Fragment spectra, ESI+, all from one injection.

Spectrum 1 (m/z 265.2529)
• 91.0573: 8
• 95.0893: 8
• 107.0868: 13
• 121.1021: 12
• 123.1174: 10 <C9H15+>
• 135.1177: 21
• 137.1328: 7 <C10H17+>
• 149.1315: 24 <C11H17+>
• 151.1474: 7 <C11H19+>
• 163.1453: 13
• 165.1638: 9 <C12H21+>
• 247.2411: 58 <C18H31+>
• 249.2461: 7
• 265.2533: 100 <precursor>
Interpretation: Ion formula C18H33O+; adduct and structure open. Class: Fatty Acyls. RT 10.2 min.

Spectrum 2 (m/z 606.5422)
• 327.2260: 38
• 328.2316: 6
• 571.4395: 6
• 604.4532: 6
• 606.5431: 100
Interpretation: Tentative composition C36H73NNaO4+. Another ion of the same compound would help confirm this. RT 10.1 min.

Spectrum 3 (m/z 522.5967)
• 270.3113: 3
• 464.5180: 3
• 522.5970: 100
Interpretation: Tentative composition C36H76N+. A better scan would help confirm this. RT 10.5 min.

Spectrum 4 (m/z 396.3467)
• 132.1019: 100 <C6H14NO2+>
• 133.1047: 16
• 135.1149: 5
• 149.1342: 5
• 265.2512: 9 <C18H33O+>
• 337.2662: 4
• 349.1833: 5
• 350.3413: 28 <C23H44NO+>
• 351.3437: 4
• 367.1923: 5
• 378.3325: 16
• 378.4096: 6
• 379.3450: 8
• 396.3484: 55 <precursor>
Interpretation: Tentative composition C24H46NO3+. A better scan would help confirm this. RT 10.0 min.

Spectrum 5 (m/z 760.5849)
• 98.9809: 6
• 135.1167: 7 <C10H15+>
• 146.9823: 7
• 184.0728: 100 <C5H15NO4P+>
• 185.0742: 7
• 339.2871: 4 <C21H39O3+>
• 364.2760: 4
• 418.3238: 17
• 419.3305: 9
• 758.5716: 5
• 760.5812: 23 <precursor>
Interpretation: C42H83NO8P+; most likely C42H82NO8P as [M+H]+. No structure assigned. Class: Glycerophospholipids. RT 10.1 min.

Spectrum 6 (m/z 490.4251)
• 111.1150: 5
• 135.0795: 7 <C9H11O+>
• 137.0943: 7
• 147.0797: 15 <C10H11O+>
• 149.0955: 8 <C10H13O+>
• 153.1585: 5
• 165.0909: 49 <C10H13O2+>
• 189.1290: 8
• 195.1000: 5 <C11H15O3+>
• 207.1016: 100 <C12H15O3+>
• 208.1053: 15
• 473.4005: 92 <C31H53O3+>
• 474.4019: 39
• 475.3970: 6
Interpretation: Likely alpha-TOCHOPHERYL ACETATE, CC(=O)Oc1c(C)c(C)c2c(c1C)CCC(C)(CCCC(C)CCCC(C)CCCC(C)C)O2 or a close isomer (C31H52O3, [M+NH4]+). Class: Prenol lipids. RT 10.3 min.
Structure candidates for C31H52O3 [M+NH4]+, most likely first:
  alpha-TOCHOPHERYL ACETATE, CC(=O)Oc1c(C)c(C)c2c(c1C)CCC(C)(CCCC(C)CCCC(C)CCCC(C)C)O2, p=0.79
  something else, p=0.21

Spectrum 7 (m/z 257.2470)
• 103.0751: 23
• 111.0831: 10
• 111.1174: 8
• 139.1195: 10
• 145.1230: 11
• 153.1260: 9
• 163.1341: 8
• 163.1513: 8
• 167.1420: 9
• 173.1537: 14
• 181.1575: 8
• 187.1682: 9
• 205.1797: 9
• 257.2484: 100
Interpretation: Ion formula C16H33O2+; adduct and structure open. RT 9.9 min.

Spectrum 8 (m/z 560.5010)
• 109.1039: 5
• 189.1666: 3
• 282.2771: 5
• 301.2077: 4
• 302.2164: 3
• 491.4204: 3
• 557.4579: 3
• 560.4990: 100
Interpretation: Ion formula C34H67NNaO3+; adduct and structure open. Another ion of the same compound would help confirm this. RT 9.9 min.

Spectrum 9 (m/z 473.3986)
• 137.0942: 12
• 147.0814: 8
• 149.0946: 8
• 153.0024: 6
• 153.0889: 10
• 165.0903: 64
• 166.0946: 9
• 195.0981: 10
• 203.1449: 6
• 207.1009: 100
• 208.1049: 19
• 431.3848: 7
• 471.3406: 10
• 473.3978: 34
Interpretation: Tentative formulas, best first: C31H53O3+ (score 0.44, explains 35%). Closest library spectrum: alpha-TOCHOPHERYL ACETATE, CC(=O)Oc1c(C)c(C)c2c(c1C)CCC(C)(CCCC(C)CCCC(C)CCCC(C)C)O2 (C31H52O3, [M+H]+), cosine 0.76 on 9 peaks; too weak to name it. RT 10.1 min.

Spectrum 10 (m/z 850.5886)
• 224.2348: 14
• 236.2362: 100 <C16H30N+>
• 237.2377: 11
• 252.2692: 5 <C17H34N+>
• 254.2471: 12 <C16H32NO+>
• 264.2682: 26 <C18H34N+>
• 478.4631: 5 <C31H60NO2+>
• 490.4615: 7 <C32H60NO2+>
• 508.4704: 66 <C32H62NO3+>
• 509.4742: 16
• 526.4787: 13 <C32H64NO4+>
• 832.5716: 21 <C44H82NO13+>
• 833.5833: 10 <C44H83NO13+•>
• 848.5566: 6
Interpretation: A weak lead: Hex2Cer 32:1;O3, C44H83NO14, [M+H]+. RT 10.4 min.

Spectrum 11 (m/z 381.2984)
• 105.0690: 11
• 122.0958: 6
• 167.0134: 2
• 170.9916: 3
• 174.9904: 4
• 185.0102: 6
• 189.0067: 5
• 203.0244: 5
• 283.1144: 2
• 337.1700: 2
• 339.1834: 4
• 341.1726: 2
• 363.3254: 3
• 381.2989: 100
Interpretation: Tentative composition C23H41O4+. A better scan would help confirm this. RT 10.3 min.

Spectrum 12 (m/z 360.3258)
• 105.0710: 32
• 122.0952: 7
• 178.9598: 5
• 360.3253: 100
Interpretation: Tentative composition C24H42NO+. RT 10.7 min.

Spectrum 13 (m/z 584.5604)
• 149.1314: 4 <C11H17+>
• 268.2645: 7 <C17H34NO+>
• 270.2766: 5
• 280.2982: 24 <C19H38N+>
• 281.3015: 9
• 282.3057: 4
• 298.3095: 36 <C19H40NO+>
• 298.3524: 5
• 299.3161: 13
• 548.5394: 9 <C36H70NO2+>
• 549.5446: 6
• 566.5499: 54 <C36H72NO3+>
• 567.5532: 11
• 584.5615: 100 <precursor>
Interpretation: C36H74NO4+; most likely C36H73NO4 as [M+H]+. No structure assigned. Class: Sphingolipids. A better scan would help confirm this. RT 10.0 min.

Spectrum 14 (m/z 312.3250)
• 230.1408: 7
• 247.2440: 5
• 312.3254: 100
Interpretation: Tentative composition C20H42NO+. A better scan would help confirm this. RT 10.7 min.

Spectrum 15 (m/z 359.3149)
• 95.0849: 7 <C7H11+>
• 109.0999: 7
• 111.1161: 7 <C8H15+>
• 123.1160: 5 <C9H15+>
• 137.1341: 4
• 151.1471: 6 <C11H19+>
• 165.1618: 3
• 249.2550: 8
• 267.2682: 58 <C18H35O+>
• 268.2693: 11
• 285.2782: 13 <C18H37O2+>
• 286.2817: 6
• 341.3047: 100 <C21H41O3+>
• 342.3073: 30
Interpretation: Probably MG 18:0, C21H42O4, as [M+H]+. RT 10.3 min.

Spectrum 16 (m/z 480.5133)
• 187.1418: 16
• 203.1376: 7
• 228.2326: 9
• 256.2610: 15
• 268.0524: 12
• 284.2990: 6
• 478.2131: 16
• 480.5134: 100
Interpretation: Ion formula C32H66NO+; adduct and structure open. A better scan would help confirm this. RT 10.7 min.

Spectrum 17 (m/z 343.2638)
• 105.0704: 21 <C8H9+>
• 107.0844: 16 <C8H11+>
• 117.0699: 18 <C9H9+>
• 119.0852: 22 <C9H11+>
• 121.1000: 15 <C9H13+>
• 131.0849: 27 <C10H11+>
• 133.1026: 16
• 135.1164: 17 <C10H15+>
• 145.1005: 20 <C11H13+>
• 147.1158: 22 <C11H15+>
• 159.1177: 23
• 293.2277: 16
• 311.2364: 22 <C22H31O+>
• 343.2632: 100 <precursor>
Interpretation: A weak lead: FA 22:6 methyl ester, C23H34O2, [M+H]+. RT 10.5 min.

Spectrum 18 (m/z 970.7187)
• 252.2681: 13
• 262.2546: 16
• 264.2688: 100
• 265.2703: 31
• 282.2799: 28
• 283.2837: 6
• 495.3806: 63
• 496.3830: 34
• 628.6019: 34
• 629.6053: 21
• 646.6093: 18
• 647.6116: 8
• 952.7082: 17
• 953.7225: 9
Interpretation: Losses from the precursor: H2O to 952.7082, C12H20O10 to 646.6093. RT 10.3 min.

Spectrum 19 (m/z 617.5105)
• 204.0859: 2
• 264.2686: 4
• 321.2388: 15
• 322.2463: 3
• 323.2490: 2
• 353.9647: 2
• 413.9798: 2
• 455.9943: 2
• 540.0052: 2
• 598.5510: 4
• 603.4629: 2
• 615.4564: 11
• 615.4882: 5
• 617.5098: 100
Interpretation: Ion formula C37H70NaO5+; adduct and structure open. A better scan would help confirm this. RT 10.9 min.

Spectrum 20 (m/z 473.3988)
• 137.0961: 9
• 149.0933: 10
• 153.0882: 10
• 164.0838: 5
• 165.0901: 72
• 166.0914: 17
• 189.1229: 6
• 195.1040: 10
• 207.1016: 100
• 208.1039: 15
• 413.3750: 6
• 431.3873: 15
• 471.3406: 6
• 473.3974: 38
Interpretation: Losses from the precursor: C2H2O to 431.3873. Tentative formulas, best first: C31H53O3+ (score 0.83, explains 48%). Top candidate: [M+H]+ of C31H52O3. Under C31H53O3+: fragment formulas: 431.3873 C29H51O2+, 413.3750 C29H49O+, 207.1016 C12H15O3+, 165.0901 C10H13O2+, 137.0961 C9H13O+. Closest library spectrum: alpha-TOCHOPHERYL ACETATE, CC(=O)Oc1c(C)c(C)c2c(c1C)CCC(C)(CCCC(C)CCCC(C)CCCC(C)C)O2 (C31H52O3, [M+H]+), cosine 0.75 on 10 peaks; too weak to name it. RT 10.1 min.

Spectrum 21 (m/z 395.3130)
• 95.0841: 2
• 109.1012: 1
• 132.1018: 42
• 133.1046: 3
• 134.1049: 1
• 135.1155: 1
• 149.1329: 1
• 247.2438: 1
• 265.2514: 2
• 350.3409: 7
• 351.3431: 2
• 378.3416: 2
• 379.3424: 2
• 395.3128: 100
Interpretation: Ion formula C22H44NaO4+; adduct and structure open. Another ion of the same compound would help confirm this. RT 10.2 min.

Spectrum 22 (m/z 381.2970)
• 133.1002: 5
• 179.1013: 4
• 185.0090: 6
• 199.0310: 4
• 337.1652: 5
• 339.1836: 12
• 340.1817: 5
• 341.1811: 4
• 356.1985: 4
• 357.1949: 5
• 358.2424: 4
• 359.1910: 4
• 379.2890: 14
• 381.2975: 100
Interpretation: Tentative composition C21H42NaO4+. A better scan would help confirm this. RT 10.1 min.

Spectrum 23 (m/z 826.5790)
• 184.0735: 6 <C5H15NO4P+>
• 204.0847: 7
• 280.3037: 4
• 322.3109: 6 <C21H40NO+>
• 340.3227: 15
• 341.3267: 5
• 496.3802: 4
• 548.5281: 7
• 566.5512: 100 <C36H72NO3+>
• 567.5516: 42
• 567.6639: 3
• 568.5576: 13
• 568.6351: 3
• 826.5874: 7 <precursor>
Interpretation: Probably PI-Cer 36:0;O3, C42H84NO12P, as [M+H]+. RT 10.2 min.

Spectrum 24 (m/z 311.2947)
• 121.1010: 27 <C9H13+>
• 135.1178: 25
• 149.1318: 23 <C11H17+>
• 163.1477: 28 <C12H19+>
• 177.1641: 11
• 191.1779: 11
• 199.1707: 11
• 247.2419: 100 <C18H31+>
• 248.2417: 24
• 265.2524: 71 <C18H33O+>
• 266.2574: 12
• 270.2765: 23
• 279.2692: 16 <C19H35O+>
• 311.2933: 55 <precursor>
Interpretation: Probably FA 18:1 ethyl ester, C20H38O2, as [M+H]+. RT 10.0 min.

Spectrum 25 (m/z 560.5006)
• 123.1146: 2
• 125.0995: 1
• 149.1327: 1 <C11H17+>
• 175.1486: 1 <C13H19+>
• 177.1660: 1
• 205.1997: 1
• 247.2422: 1 <C18H31+>
• 265.2505: 4
• 279.2302: 2
• 283.2629: 2 <C18H35O2+>
• 515.3171: 2
• 547.5017: 2
• 560.4995: 100 <precursor>
Interpretation: A weak lead: Cer 34:1;O2, C34H67NO3, [M+Na]+. Another ion of the same compound would help confirm this. RT 10.1 min.

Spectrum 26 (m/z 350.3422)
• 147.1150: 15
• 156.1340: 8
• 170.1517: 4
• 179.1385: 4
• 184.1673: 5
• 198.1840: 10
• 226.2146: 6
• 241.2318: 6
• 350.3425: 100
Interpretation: Tentative composition C23H44NO+. RT 10.4 min.

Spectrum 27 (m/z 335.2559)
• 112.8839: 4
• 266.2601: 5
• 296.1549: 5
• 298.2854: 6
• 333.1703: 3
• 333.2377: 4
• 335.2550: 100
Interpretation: Tentative composition C19H36NaO3+. Another ion of the same compound would help confirm this. RT 9.9 min.

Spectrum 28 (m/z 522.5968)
• 264.2579: 3
• 270.3139: 8 <C18H40N+>
• 522.5965: 100 <precursor>
Interpretation: Ion formula C36H76N+; adduct and structure open. Class: Organonitrogen compounds. A better scan would help confirm this. RT 10.5 min.

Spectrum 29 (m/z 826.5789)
• 184.0732: 8 <C5H15NO4P+>
• 298.3112: 6 <C19H40NO+>
• 306.2769: 5 <C20H36NO+>
• 322.3067: 4
• 340.3243: 27
• 406.3027: 6
• 465.2990: 5 <C23H46O7P+>
• 495.3846: 7
• 520.5066: 7 <C34H66NO2+>
• 548.5287: 8
• 566.5501: 100 <C36H72NO3+>
• 567.5502: 38 <C40H71O+>
• 568.5566: 9
• 826.5786: 12 <precursor>
Interpretation: Probably PI-Cer 36:0;O3, C42H84NO12P, as [M+H]+. RT 10.2 min.

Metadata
Source: Homo sapiens
Mass spectrometer: maXis
Study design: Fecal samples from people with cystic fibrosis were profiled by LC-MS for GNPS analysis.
Material: feces
Clinical group: cystic fibrosis
Title: CF Fecal study
Keywords: cystic fibrosis, fecal
